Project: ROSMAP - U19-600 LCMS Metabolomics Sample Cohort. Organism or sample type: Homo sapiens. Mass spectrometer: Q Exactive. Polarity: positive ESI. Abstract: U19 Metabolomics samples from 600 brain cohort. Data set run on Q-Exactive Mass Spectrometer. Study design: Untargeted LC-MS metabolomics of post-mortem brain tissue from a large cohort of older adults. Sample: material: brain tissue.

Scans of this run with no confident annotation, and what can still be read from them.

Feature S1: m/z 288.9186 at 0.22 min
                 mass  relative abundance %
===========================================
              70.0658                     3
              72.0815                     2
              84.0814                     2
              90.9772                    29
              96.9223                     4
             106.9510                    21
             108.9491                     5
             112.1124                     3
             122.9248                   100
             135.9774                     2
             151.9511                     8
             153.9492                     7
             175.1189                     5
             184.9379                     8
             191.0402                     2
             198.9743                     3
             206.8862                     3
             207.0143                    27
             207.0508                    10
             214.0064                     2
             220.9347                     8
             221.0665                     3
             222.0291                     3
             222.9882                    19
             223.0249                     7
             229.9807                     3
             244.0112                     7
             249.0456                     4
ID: Reads as inorganic or metal-containing ion. Confidence 0.80.

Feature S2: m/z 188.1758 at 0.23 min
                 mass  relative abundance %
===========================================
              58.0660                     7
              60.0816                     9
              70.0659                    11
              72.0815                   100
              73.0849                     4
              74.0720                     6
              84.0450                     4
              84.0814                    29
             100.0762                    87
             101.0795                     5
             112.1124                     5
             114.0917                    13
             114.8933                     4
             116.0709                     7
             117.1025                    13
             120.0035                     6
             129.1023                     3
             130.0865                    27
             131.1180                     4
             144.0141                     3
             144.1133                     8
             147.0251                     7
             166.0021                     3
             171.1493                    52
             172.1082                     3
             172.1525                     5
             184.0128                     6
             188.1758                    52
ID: Likely N1-Acetylspermidine, CC(=O)NCCCNCCCCN (C9H21N3O, [M+H]+). Likely class: Carboximidic acids and derivatives. Confidence 0.78.
Peak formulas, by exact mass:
- m/z 188.1758 C9H22N3O+ (precursor)
- m/z 171.1493 C9H19N2O+ loss of NH3
- m/z 144.1133 C6H14N3O+ loss of C3H8
- m/z 117.1025 C5H13N2O+ from *NCCCNC(C)=O
- m/z 114.0917 C6H12NO+ loss of C3H10N2
- m/z 112.1124 C7H14N+ loss of C2H8N2O
- m/z 100.0762 C5H10NO+ from *CCCNC(C)=O
- m/z 84.0814 C5H10N+ loss of C4H12N2O
- m/z 84.0450 C4H6NO+ loss of C5H16N2
- m/z 72.0815 C4H10N+ from *CCCCN
- m/z 70.0659 C4H8N+ loss of C5H14N2O
- m/z 60.0816 C3H10N+ loss of C6H12N2O
- m/z 58.0660 C3H8N+ loss of C6H14N2O
Structure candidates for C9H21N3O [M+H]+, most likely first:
- 0.78 N1-Acetylspermidine, CC(=O)NCCCNCCCCN
- 0.03 N8-Acetylspermidine, CC(=O)NCCCCNCCCN
- 0.19 none of these

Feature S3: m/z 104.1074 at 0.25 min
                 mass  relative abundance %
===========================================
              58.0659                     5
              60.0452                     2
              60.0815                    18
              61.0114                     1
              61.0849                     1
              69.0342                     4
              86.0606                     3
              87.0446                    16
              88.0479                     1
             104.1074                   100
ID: Ion formula C5H14NO+; adduct and structure open. May be an in-source fragment.

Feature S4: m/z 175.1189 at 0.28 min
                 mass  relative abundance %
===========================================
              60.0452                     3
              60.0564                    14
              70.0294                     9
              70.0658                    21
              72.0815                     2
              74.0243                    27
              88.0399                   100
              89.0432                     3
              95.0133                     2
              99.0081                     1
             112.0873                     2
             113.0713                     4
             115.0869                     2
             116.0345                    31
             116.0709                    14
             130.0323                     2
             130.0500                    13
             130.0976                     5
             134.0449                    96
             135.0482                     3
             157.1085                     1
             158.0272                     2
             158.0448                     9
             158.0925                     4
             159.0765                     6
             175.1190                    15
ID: Likely Arginine, NC(N)=NCCCC(N)C(=O)O (C6H14N4O2, [M+H]+). Likely class: Carboxylic acids and derivatives. Confidence 0.77.
Peak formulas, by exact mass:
- m/z 175.1190 C6H15N4O2+ (precursor)
- m/z 158.0925 C6H12N3O2+ loss of NH3
- m/z 130.0976 C5H12N3O+ loss of CH3NO
- m/z 116.0709 C5H10NO2+ from *CCCC(N)C(=O)O
- m/z 88.0399 C3H6NO2+ loss of C3H9N3
- m/z 74.0243 C2H4NO2+ loss of C4H11N3
- m/z 70.0658 C4H8N+ loss of C2H7N3O2
- m/z 70.0294 C3H4NO+ loss of C3H11N3O
Structure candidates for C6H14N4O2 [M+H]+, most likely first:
- 0.77 Arginine, NC(N)=NCCCC(N)C(=O)O
- 0.23 none of these

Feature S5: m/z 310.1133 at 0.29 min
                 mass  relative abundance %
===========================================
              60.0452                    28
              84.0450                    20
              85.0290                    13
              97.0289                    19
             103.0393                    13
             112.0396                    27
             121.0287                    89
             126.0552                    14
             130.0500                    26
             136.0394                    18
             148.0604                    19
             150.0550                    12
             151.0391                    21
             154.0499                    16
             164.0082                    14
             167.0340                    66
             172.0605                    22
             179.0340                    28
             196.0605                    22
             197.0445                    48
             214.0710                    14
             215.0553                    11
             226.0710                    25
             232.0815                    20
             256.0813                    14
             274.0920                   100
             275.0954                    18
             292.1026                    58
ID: [M+H]+ of C11H19NO9; best candidate, uncertain: N-acetylneuraminate, CC(=O)NC1C(O)CC(O)(C(=O)O)OC1C(O)C(O)CO. Likely class: Organooxygen compounds. Confidence 0.63.
Peak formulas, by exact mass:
- m/z 232.0815 C9H14NO6+ loss of C2H6O3
- m/z 226.0710 C10H12NO5+ loss of CH8O4
- m/z 215.0553 C9H11O6+ loss of C2H9NO3
- m/z 214.0710 C9H12NO5+ loss of C2H8O4
- m/z 197.0445 C9H9O5+ loss of C2H11NO4
- m/z 196.0605 C9H10NO4+ loss of C2H10O5
- m/z 179.0340 C9H7O4+ loss of C2H13NO5
- m/z 172.0605 C7H10NO4+ loss of C4H10O5
- m/z 167.0340 C8H7O4+ loss of C3H13NO5
- m/z 154.0499 C7H8NO3+ loss of C4H12O6
- m/z 151.0391 C8H7O3+ loss of C3H13NO6
- m/z 150.0550 C8H8NO2+ loss of C3H12O7
- m/z 148.0604 C5H10NO4+ loss of C6H10O5
- m/z 136.0394 C7H6NO2+ loss of C4H14O7
- m/z 130.0500 C5H8NO3+ loss of C6H12O6
- m/z 126.0552 C6H8NO2+ loss of C5H12O7
- m/z 121.0287 C7H5O2+ loss of C4H15NO7
- m/z 112.0396 C5H6NO2+ loss of C6H14O7
- m/z 103.0393 C4H7O3+
- m/z 97.0289 C5H5O2+
- m/z 85.0290 C4H5O2+
- m/z 84.0450 C4H6NO+
- m/z 60.0452 C2H6NO+
Structure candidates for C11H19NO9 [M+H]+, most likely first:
- 0.63 N-acetylneuraminate, CC(=O)NC1C(O)CC(O)(C(=O)O)OC1C(O)C(O)CO
- 0.08 Aceneuramic acid, CC(=O)NC(C(O)CC(=O)C(=O)O)C(O)C(O)C(O)CO
- 0.04 CC(=O)NC(C(O)C(O)CO)C1OC(O)(C(=O)O)CC1O
- 0.03 CC(=O)NC1C(O)CC2(OC1C(O)C(O)CO)OC2(O)O
- 0.22 none of these

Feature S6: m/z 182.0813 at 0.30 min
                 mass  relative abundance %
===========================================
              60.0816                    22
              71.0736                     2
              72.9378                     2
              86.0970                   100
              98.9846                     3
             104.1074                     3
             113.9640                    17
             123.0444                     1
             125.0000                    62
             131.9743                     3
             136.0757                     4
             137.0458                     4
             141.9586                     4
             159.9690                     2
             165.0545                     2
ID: Ion formula C9H12NO3+; adduct and structure open.

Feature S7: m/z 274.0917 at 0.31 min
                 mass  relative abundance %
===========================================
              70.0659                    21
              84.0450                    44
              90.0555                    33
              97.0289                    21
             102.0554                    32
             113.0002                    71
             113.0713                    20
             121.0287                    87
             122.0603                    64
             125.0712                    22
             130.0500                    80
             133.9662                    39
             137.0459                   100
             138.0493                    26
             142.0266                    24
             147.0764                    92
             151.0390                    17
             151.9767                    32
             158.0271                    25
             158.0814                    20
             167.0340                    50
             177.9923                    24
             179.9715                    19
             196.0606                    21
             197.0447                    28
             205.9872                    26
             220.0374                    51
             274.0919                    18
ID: C11H16NO7+; most likely C11H17NO8 as [M+H-H2O]+. No structure assigned. A better scan would help confirm this. Confidence 0.71.
Peak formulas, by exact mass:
- m/z 274.0919 C11H16NO7+ (precursor)
- m/z 220.0374 C11H8O5+•
- m/z 197.0447 C9H9O5+ loss of C2H7NO2
- m/z 196.0606 C9H10NO4+ loss of C2H6O3
- m/z 167.0340 C8H7O4+ loss of C3H9NO3
- m/z 158.0814 C7H12NO3+ loss of C4H4O4
- m/z 151.0390 C8H7O3+ loss of C3H9NO4
- m/z 142.0266 C6H6O4+•
- m/z 137.0459 C4H9O5+ loss of C7H7NO2
- m/z 130.0500 C5H8NO3+ loss of C6H8O4
- m/z 122.0603 C7H8NO+ loss of C4H8O6
- m/z 121.0287 C7H5O2+ loss of C4H11NO5
- m/z 102.0554 C4H8NO2+ loss of C7H8O5
- m/z 97.0289 C5H5O2+ loss of C6H11NO5
- m/z 90.0555 C3H8NO2+ loss of C8H8O5
- m/z 84.0450 C4H6NO+ loss of C7H10O6
- m/z 70.0659 C4H8N+
Structure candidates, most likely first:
- 0.23 5-N-Acetyl-2-deoxy-2,3-didehydro-neuraminic acid, CC(=O)NC1C(O)C=C(C(=O)O)OC1C(O)C(O)CO as [M+H-H2O]+
- 0.18 N-acetylneuraminate, CC(=O)NC1C(O)CC(O)(C(=O)O)OC1C(O)C(O)CO as [M+H-2H2O]+
- 0.59 none of these

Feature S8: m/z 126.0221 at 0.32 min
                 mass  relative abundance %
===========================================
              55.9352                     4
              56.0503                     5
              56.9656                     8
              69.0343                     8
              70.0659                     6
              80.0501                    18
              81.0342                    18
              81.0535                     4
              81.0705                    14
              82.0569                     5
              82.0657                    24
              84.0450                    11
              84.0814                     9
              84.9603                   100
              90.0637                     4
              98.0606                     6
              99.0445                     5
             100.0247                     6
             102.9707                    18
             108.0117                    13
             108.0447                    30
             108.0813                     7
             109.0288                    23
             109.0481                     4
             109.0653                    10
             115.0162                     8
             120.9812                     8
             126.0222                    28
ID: Ion formula C2H8NO3S+; adduct and structure open. Some main peaks are unassigned, so the spectrum may be mixed.

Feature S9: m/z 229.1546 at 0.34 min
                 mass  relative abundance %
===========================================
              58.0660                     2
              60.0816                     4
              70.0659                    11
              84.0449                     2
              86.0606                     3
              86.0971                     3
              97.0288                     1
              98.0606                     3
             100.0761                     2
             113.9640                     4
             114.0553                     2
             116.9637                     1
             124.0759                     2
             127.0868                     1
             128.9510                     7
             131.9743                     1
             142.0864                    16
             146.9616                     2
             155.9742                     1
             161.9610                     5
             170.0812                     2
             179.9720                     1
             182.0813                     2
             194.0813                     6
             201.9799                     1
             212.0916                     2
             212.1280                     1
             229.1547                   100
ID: Likely Tmap, CC(C(=O)N1CCCC1C(=O)[O-])[N+](C)(C)C (C11H21N2O3, [M]+). Confidence 0.75.
Peak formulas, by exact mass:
- m/z 229.1547 C11H21N2O3+ (precursor)
- m/z 212.1280 C11H18NO3+ loss of NH3
- m/z 170.0812 C8H12NO3+ loss of C3H9N
- m/z 142.0864 C7H12NO2+ loss of C4H9NO
- m/z 127.0868 C6H11N2O+ loss of C5H10O2
- m/z 124.0759 C7H10NO+ loss of C4H11NO2
- m/z 114.0553 C5H8NO2+ loss of C6H13NO
- m/z 100.0761 C5H10NO+ loss of C6H11NO2
- m/z 98.0606 C5H8NO+ loss of C6H13NO2
- m/z 97.0288 C5H5O2+ loss of C6H16N2O
- m/z 86.0971 C5H12N+ loss of C6H9NO3
- m/z 86.0606 C4H8NO+ loss of C7H13NO2
- m/z 84.0449 C4H6NO+ loss of C7H15NO2
- m/z 70.0659 C4H8N+ pyrrolinium (proline/pyrrolidine immonium)
- m/z 60.0816 C3H10N+ protonated trimethylamine
- m/z 58.0660 C3H8N+ loss of C8H13NO3
Structure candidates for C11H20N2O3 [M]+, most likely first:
- 0.75 Tmap, CC(C(=O)N1CCCC1C(=O)[O-])[N+](C)(C)C
- 0.25 none of these

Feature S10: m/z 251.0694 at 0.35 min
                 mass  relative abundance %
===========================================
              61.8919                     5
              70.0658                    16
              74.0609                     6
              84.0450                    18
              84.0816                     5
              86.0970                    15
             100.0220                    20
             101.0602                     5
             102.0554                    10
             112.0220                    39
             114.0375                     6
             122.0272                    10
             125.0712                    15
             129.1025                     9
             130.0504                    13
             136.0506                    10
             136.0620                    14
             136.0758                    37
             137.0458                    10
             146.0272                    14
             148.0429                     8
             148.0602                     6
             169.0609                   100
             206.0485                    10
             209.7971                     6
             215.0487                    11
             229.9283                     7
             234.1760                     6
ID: C8H15N2O5S+; most likely C8H14N2O5S as [M+H]+. No structure assigned. Likely class: Carboxylic acids and derivatives. A better scan would help confirm this. Confidence 0.88.
Peak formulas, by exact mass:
- m/z 215.0487 C8H11N2O3S+ loss of 2 H2O
- m/z 206.0485 C7H12NO4S+ loss of CH3NO
- m/z 169.0609 C7H9N2O3+ loss of CH6O2S
- m/z 148.0602 C5H10NO4+ loss of C3H5NOS
- m/z 148.0429 C5H10NO2S+ loss of C3H5NO3
- m/z 146.0272 C5H8NO2S+ loss of C3H7NO3
- m/z 137.0458 C4H9O5+ loss of C4H6N2S
- m/z 136.0758 C8H10NO+ loss of H5NO4S
- m/z 130.0504 C5H8NO3+ loss of C3H7NO2S
- m/z 129.1025 C6H13N2O+ loss of C2H2O4S
- m/z 125.0712 C6H9N2O+ loss of C2H6O4S
- m/z 122.0272 C3H8NO2S+ loss of C5H7NO3
- m/z 114.0375 C5H8NS+ loss of C3H7NO5
- m/z 112.0220 C5H6NS+ loss of C3H9NO5
- m/z 102.0554 C4H8NO2+ loss of C4H7NO3S
- m/z 101.0602 C5H9O2+ loss of C3H6N2O3S
- m/z 100.0220 C4H6NS+ loss of C4H9NO5
- m/z 86.0970 C5H12N+ loss of C3H3NO5S
- m/z 84.0816 C5H10N+ loss of C3H5NO5S
- m/z 84.0450 C4H6NO+ loss of C4H9NO4S
- m/z 74.0609 C3H8NO+ loss of C5H7NO4S
- m/z 70.0658 C4H8N+ loss of C4H7NO5S

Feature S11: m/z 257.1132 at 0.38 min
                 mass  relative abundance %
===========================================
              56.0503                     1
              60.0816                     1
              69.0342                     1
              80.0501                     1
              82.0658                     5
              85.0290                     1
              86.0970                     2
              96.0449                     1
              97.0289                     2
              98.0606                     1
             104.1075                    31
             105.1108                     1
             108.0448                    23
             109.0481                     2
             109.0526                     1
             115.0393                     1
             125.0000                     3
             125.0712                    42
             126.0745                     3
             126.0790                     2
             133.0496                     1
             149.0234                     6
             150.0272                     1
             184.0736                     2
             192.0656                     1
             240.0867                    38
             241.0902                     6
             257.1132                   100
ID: [M+H]+ of C11H16N2O5; best candidate, uncertain: 1-(beta-Ribofuranosyl)-1,4-dihydronicotinamide, NC(=O)C1=CN(C2OC(CO)C(O)C2O)C=CC1. Likely class: Organooxygen compounds. Confidence 0.53.
Peak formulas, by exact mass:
- m/z 257.1132 C11H17N2O5+ (precursor)
- m/z 240.0867 C11H14NO5+ loss of NH3
- m/z 149.0234 C8H5O3+ loss of C3H12N2O2
- m/z 125.0712 C6H9N2O+ loss of C5H8O4
- m/z 108.0448 C6H6NO+ loss of C5H11NO4
- m/z 104.1075 C5H14NO+ loss of C6H3NO4
- m/z 97.0289 C5H5O2+ loss of C6H12N2O3
- m/z 86.0970 C5H12N+ loss of C6H5NO5
- m/z 82.0658 C5H8N+ loss of C6H9NO5
Structure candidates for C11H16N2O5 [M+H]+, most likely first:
- 0.53 1-(beta-Ribofuranosyl)-1,4-dihydronicotinamide, NC(=O)C1=CN(C2OC(CO)C(O)C2O)C=CC1
- 0.04 O=C(NC1OC(CO)C(O)C1O)C1=CN=CCC1
- 0.43 none of these

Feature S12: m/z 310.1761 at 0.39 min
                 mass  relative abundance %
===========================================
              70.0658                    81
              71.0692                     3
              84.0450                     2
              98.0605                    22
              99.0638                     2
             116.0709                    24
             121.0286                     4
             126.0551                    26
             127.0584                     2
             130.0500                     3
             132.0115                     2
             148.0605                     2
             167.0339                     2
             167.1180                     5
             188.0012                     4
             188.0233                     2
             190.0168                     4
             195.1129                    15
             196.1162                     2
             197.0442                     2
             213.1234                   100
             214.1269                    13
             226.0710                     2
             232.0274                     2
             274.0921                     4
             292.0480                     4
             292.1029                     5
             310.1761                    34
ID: Likely Pro-Pro-Pro, O=C(O)C1CCCN1C(=O)C1CCCN1C(=O)C1CCCN1 or a close isomer (C15H23N3O4, [M+H]+). Likely class: Polypeptides. Confidence 0.77.
Peak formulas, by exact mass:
- m/z 310.1761 C15H24N3O4+ (precursor)
- m/z 213.1234 C10H17N2O3+ loss of C5H7NO
- m/z 195.1129 C10H15N2O2+ loss of C5H9NO2
- m/z 167.1180 C9H15N2O+ loss of C6H9NO3
- m/z 126.0551 C6H8NO2+ loss of C9H16N2O2
- m/z 116.0709 C5H10NO2+ loss of C10H14N2O2
- m/z 98.0605 C5H8NO+
- m/z 70.0658 C4H8N+
Structure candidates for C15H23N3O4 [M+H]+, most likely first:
- 0.77 Pro-Pro-Pro, O=C(O)C1CCCN1C(=O)C1CCCN1C(=O)C1CCCN1
- 0.23 none of these

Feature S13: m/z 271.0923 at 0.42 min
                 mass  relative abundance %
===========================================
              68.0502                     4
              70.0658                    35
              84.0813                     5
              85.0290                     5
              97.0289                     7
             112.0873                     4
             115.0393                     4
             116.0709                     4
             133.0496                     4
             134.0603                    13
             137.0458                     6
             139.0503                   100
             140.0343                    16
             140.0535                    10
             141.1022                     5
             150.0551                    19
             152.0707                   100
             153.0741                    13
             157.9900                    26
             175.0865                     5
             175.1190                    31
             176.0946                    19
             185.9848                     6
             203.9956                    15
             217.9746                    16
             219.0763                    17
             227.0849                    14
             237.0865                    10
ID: C11H15N2O6+; most likely C11H14N2O6 as [M+H]+. No structure assigned. Confidence 0.79.
Peak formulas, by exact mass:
- m/z 176.0946 C10H12N2O+•
- m/z 175.0865 C10H11N2O+ loss of CH4O5
- m/z 152.0707 C8H10NO2+ loss of C3H5NO4
- m/z 150.0551 C8H8NO2+ loss of C3H7NO4
- m/z 141.1022 C7H13N2O+ loss of C4H2O5
- m/z 140.0343 C6H6NO3+ loss of C5H9NO3
- m/z 139.0503 C6H7N2O2+ loss of C5H8O4
- m/z 137.0458 C4H9O5+ loss of C7H6N2O
- m/z 134.0603 C8H8NO+ loss of C3H7NO5
- m/z 133.0496 C5H9O4+ loss of C6H6N2O2
- m/z 116.0709 C5H10NO2+ loss of C6H5NO4
- m/z 115.0393 C5H7O3+ loss of C6H8N2O3
- m/z 97.0289 C5H5O2+ loss of C6H10N2O4
- m/z 85.0290 C4H5O2+ loss of C7H10N2O4
- m/z 84.0813 C5H10N+ loss of C6H5NO6
- m/z 70.0658 C4H8N+
- m/z 68.0502 C4H6N+
Structure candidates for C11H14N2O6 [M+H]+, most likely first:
- 0.13 1 Beta-ribofuranosylpyridin-4-one 3-carboxamide, NC(=O)c1cn(C2OC(CO)C(O)C2O)ccc1=O
- 0.87 none of these

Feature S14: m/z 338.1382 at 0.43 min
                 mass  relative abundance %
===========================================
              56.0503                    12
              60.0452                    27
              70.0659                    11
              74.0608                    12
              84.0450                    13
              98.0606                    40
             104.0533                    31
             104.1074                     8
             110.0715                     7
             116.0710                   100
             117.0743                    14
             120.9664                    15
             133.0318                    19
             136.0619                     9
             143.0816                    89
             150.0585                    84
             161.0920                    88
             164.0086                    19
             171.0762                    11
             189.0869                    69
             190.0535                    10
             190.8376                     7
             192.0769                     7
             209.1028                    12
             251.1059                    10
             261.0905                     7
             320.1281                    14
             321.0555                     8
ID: [M+H]+ of C12H23N3O6S; a weak lead is Ser-Thr-Met, CSCCC(NC(=O)C(NC(=O)C(N)CO)C(C)O)C(=O)O or something close to it. Likely class: Carboxylic acids and derivatives. Confidence 0.52.
Peak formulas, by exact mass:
- m/z 320.1281 C12H22N3O5S+ loss of H2O
- m/z 261.0905 C10H17N2O4S+ loss of C2H7NO2
- m/z 209.1028 C8H17O6+ loss of C4H7N3S
- m/z 192.0769 C9H10N3O2+ loss of C3H14O4S
- m/z 190.0535 C7H12NO3S+ loss of C5H12N2O3
- m/z 189.0869 C7H13N2O4+ loss of C5H11NO2S
- m/z 171.0762 C7H11N2O3+ loss of C5H13NO3S
- m/z 161.0920 C6H13N2O3+ loss of C6H11NO3S
- m/z 150.0585 C5H12NO2S+ loss of C7H12N2O4
- m/z 143.0816 C6H11N2O2+ loss of C6H13NO4S
- m/z 136.0619 C4H10NO4+
- m/z 133.0318 C5H9O2S+
- m/z 116.0710 C5H10NO2+
- m/z 110.0715 C5H8N3+
- m/z 104.1074 C5H14NO+
- m/z 104.0533 C4H10NS+
- m/z 98.0606 C5H8NO+
- m/z 84.0450 C4H6NO+
- m/z 74.0608 C3H8NO+
- m/z 70.0659 C4H8N+
- m/z 60.0452 C2H6NO+
- m/z 56.0503 C3H6N+
Structure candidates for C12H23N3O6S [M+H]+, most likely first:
- 0.41 Ser-Thr-Met, CSCCC(NC(=O)C(NC(=O)C(N)CO)C(C)O)C(=O)O
- 0.59 none of these

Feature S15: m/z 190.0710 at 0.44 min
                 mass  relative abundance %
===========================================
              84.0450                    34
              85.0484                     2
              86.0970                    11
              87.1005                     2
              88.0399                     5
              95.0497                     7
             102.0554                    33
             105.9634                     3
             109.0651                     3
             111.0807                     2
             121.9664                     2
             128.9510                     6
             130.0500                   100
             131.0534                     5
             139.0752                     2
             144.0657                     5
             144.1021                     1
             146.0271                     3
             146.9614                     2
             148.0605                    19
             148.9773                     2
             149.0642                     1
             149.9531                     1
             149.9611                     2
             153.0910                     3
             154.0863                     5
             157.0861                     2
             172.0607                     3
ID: [M+H]+ of C7H11NO5; best candidate, uncertain: N-acetyl-dl-glutamic acid, CC(=O)NC(CCC(=O)O)C(=O)O. Likely class: Carboxylic acids and derivatives. Confidence 0.64.
Peak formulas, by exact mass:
- m/z 148.0605 C5H10NO4+ loss of C2H2O
- m/z 144.0657 C6H10NO3+ loss of CH2O2
- m/z 130.0500 C5H8NO3+ loss of C2H4O2
- m/z 102.0554 C4H8NO2+ loss of C3H4O3
- m/z 95.0497 C6H7O+ loss of CH5NO4
- m/z 88.0399 C3H6NO2+ loss of C4H6O3
- m/z 84.0450 C4H6NO+ loss of C3H6O4
Structure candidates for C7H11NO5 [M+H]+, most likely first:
- 0.64 N-acetyl-dl-glutamic acid, CC(=O)NC(CCC(=O)O)C(=O)O
- 0.36 none of these

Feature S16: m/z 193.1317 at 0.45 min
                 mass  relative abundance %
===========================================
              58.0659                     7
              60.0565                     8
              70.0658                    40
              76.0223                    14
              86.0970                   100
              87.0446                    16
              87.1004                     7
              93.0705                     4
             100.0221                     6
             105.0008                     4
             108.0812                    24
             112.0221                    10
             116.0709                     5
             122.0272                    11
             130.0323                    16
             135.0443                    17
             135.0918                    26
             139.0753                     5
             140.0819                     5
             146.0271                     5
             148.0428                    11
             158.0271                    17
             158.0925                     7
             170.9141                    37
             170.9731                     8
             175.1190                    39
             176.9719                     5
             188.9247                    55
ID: Fragments with one fitting formula: 135.0918 C8H11N2+, 116.0709 C5H10NO2+, 86.0970 C5H12N+, 70.0658 C4H8N+. Often a marker: 86.0970 (leucine or isoleucine immonium), 70.0658 (proline immonium); isomers are possible. No formula scored well. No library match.

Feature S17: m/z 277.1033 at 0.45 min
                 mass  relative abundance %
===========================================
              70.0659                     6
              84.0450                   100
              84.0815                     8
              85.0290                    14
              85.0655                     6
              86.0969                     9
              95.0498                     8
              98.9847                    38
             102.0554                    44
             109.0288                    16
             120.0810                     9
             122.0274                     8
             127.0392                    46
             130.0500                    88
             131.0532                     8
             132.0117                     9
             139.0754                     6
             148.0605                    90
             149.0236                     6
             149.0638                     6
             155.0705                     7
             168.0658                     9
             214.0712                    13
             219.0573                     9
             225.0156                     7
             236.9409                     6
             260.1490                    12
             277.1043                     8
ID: [M+H]+ of C10H16N2O7; best candidate, uncertain: .gamma.-Glutamyl-L-glutamic Acid, NC(CCC(=O)NC(CCC(=O)O)C(=O)O)C(=O)O. Likely class: Carboxylic acids and derivatives. Confidence 0.54.
Peak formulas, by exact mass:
- m/z 277.1043 C10H17N2O7+ (precursor)
- m/z 214.0712 C9H12NO5+ loss of CH5NO2
- m/z 168.0658 C8H10NO3+ loss of C2H7NO4
- m/z 155.0705 C8H11O3+ loss of C2H6N2O4
- m/z 149.0236 C8H5O3+ loss of C2H12N2O4
- m/z 148.0605 C5H10NO4+ loss of C5H7NO3
- m/z 139.0754 C8H11O2+ loss of C2H6N2O5
- m/z 130.0500 C5H8NO3+ loss of C5H9NO4
- m/z 127.0392 C6H7O3+ loss of C4H10N2O4
- m/z 120.0810 C8H10N+ loss of C2H7NO7
- m/z 109.0288 C6H5O2+ loss of C4H12N2O5
- m/z 102.0554 C4H8NO2+ loss of C6H9NO5
- m/z 95.0498 C6H7O+ loss of C4H10N2O6
- m/z 86.0969 C5H12N+ loss of C5H5NO7
- m/z 85.0655 C5H9O+ loss of C5H8N2O6
- m/z 85.0290 C4H5O2+ loss of C6H12N2O5
- m/z 84.0815 C5H10N+ loss of C5H7NO7
- m/z 84.0450 C4H6NO+ loss of C6H11NO6
- m/z 70.0659 C4H8N+
Structure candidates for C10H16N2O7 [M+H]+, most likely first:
- 0.54 .gamma.-Glutamyl-L-glutamic Acid, NC(CCC(=O)NC(CCC(=O)O)C(=O)O)C(=O)O
- 0.06 Glu-glu, NC(CCC(=O)O)C(=O)NC(CCC(=O)O)C(=O)O
- 0.40 none of these

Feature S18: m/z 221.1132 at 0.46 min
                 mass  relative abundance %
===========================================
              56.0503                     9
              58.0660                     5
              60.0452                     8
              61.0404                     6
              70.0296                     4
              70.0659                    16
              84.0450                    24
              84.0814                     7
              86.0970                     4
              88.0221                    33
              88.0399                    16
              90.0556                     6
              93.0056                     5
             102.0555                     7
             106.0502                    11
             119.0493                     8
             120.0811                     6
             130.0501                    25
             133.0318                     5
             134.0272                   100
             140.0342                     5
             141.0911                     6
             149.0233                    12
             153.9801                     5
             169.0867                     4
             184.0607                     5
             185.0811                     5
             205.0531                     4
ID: Tentative composition C8H17N2O5+. A better scan would help confirm this. Some main peaks are unassigned, so the spectrum may be mixed.

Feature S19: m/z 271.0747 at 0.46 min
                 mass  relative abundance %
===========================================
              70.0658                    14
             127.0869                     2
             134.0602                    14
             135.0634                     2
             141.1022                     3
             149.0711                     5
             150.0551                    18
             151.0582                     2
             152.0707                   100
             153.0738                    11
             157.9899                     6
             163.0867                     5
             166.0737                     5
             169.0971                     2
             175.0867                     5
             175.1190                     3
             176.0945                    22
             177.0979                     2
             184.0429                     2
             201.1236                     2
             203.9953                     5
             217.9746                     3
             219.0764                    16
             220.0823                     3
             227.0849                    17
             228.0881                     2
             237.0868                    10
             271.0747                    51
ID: [M+H]+ of C11H14N2O4S; best candidate, uncertain: Cc1ncc(CO)c(C2NC(C(=O)O)CS2)c1O. Confidence 0.53.
Peak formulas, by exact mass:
- m/z 271.0747 C11H15N2O4S+ (precursor)
- m/z 227.0849 C10H15N2O2S+ loss of CO2
- m/z 219.0764 C11H11N2O3+ loss of H4OS
- m/z 176.0945 C10H12N2O+•
- m/z 175.0867 C10H11N2O+ loss of CH4O3S
- m/z 163.0867 C9H11N2O+ loss of C2H4O3S
- m/z 152.0707 C8H10NO2+ loss of C3H5NO2S
- m/z 150.0551 C8H8NO2+ loss of C3H7NO2S
- m/z 149.0711 C8H9N2O+ loss of C3H6O3S
- m/z 134.0602 C8H8NO+ loss of C3H7NO3S
- m/z 70.0658 C4H8N+
Structure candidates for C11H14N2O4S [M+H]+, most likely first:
- 0.53 Cc1ncc(CO)c(C2NC(C(=O)O)CS2)c1O
- 0.07 Cc1ncc(CO)c(C=NC(CS)C(=O)O)c1O (in silico)
- 0.40 none of these
